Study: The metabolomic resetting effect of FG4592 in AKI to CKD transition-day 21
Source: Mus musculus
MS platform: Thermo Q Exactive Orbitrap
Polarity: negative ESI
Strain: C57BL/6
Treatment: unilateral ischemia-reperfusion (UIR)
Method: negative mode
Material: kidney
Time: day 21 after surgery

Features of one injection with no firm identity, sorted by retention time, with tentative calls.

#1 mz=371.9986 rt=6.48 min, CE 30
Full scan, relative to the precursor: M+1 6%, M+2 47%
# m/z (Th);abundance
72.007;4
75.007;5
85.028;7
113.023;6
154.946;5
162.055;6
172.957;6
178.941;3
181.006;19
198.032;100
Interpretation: By mass alone: 113.023 C5H5O3-, 75.007 C2H3O3-. Formula: undetermined. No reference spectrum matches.

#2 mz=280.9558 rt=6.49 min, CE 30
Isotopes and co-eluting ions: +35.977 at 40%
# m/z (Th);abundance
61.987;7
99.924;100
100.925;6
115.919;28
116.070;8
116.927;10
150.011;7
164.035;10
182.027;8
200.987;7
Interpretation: Reads as inorganic or metal-containing ion. Confidence 0.80.

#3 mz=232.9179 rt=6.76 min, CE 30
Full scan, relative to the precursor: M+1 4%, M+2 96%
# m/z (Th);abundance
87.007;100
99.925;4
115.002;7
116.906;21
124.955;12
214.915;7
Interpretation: Tentative formulas, best first: C4H4Cl2O5P- (78% of fragment height). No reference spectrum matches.
